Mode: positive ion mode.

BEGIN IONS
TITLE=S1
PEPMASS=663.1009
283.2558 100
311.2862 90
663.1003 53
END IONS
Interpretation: Reads as inorganic or metal-containing ion. This scan alone may not settle the call. Estimated probability 0.71. It comes off at 10.9 min.

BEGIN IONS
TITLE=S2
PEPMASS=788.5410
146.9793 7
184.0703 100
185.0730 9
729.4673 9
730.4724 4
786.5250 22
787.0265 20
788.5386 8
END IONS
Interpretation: Best ion formula, uncertain: C40H80NNaO10P+. This ion alone may not settle the call. It comes off at 9.6 min.

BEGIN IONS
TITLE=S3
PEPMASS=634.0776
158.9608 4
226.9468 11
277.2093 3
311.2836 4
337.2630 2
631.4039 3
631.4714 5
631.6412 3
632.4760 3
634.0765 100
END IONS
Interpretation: Reads as inorganic or metal-containing ion. This scan alone may not settle the call. Estimated probability 0.72. It comes off at 10.0 min.

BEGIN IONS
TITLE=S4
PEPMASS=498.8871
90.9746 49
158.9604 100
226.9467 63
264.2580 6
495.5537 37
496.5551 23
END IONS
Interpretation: Reads as inorganic or metal-containing ion. Estimated probability 0.80. It comes off at 10.9 min.

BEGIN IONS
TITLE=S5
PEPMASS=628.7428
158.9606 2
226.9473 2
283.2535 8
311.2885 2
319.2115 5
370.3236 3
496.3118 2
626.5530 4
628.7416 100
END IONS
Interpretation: Reads as inorganic or metal-containing ion. This scan alone may not settle the call. Estimated probability 0.75. It comes off at 10.7 min.

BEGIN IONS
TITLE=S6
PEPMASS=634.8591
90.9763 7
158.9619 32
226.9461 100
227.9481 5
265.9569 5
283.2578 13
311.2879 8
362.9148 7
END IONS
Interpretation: Reads as inorganic or metal-containing ion. Estimated probability 0.80. It comes off at 11.1 min.

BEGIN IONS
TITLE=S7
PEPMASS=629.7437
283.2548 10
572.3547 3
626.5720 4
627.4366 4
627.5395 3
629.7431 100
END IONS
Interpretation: Reads as inorganic or metal-containing ion. This scan alone may not settle the call. Estimated probability 0.78. It comes off at 9.8 min.

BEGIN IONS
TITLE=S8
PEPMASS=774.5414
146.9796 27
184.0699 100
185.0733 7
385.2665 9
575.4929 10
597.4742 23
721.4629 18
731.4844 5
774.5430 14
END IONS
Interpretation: Best ion formula, uncertain: C45H77NO7P+. It comes off at 9.8 min.

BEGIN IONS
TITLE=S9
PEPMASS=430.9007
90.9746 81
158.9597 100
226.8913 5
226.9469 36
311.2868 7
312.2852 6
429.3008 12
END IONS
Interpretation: Reads as inorganic or metal-containing ion. Estimated probability 0.80. It comes off at 10.8 min.

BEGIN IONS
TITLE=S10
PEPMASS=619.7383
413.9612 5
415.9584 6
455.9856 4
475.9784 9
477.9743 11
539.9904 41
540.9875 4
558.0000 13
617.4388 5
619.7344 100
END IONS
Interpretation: Reads as inorganic or metal-containing ion. This scan alone may not settle the call. Estimated probability 0.78. It comes off at 10.1 min.

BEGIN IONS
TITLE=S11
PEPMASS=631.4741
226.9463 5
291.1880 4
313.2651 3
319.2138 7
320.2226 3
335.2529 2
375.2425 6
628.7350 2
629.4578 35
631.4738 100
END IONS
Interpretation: Best ion formula, uncertain: C37H66NaO6+. The selected precursor is its M+2 isotope peak. It comes off at 10.2 min.

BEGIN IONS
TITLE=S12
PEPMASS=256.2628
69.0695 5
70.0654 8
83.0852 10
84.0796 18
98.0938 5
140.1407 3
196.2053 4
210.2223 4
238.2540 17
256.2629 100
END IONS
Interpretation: Mass differences fit C2H6O to 210.2223. No formula scored well. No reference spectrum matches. It comes off at 8.6 min.

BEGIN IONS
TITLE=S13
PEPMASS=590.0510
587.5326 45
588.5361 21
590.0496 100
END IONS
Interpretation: Reads as inorganic or metal-containing ion. This scan alone may not settle the call. Estimated probability 0.78. It comes off at 10.2 min.

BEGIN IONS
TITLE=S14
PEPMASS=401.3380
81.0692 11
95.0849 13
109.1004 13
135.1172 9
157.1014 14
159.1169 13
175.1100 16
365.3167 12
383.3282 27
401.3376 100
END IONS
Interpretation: Best ion formula, uncertain: C22H45N2O4+. This spectrum alone may not be enough to confirm it. Estimated probability 0.61. It comes off at 8.9 min.
Peak formulas, by exact mass: 81.0692 C6H9+ | 95.0849 C7H11+ | 135.1172 C10H15+ | 157.1014 C12H13+ | 159.1169 C12H15+ | 365.3167 C22H41N2O2+ loss of 2 H2O | 383.3282 C22H43N2O3+ loss of H2O | 401.3376 C22H45N2O4+ (precursor)
Structure candidates for C22H44N2O4 [M+H]+, most likely first: 0.29 CCCCCCCCCCCCCCCC(=O)NCCN(CCO)CC(=O)O | 0.71 none of these

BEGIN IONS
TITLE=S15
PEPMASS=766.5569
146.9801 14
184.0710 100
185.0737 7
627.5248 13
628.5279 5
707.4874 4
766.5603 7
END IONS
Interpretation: Best ion formula, uncertain: C40H81NO10P+. It comes off at 9.4 min.

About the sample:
Organism or sample type: Mus musculus
Acquired on: impact
Preparation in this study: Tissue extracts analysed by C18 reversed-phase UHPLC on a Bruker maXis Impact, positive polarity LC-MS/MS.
Treatment: GBS colonization
Method: C18 RP-UHPLC positive maXis Impact
Material: vagina
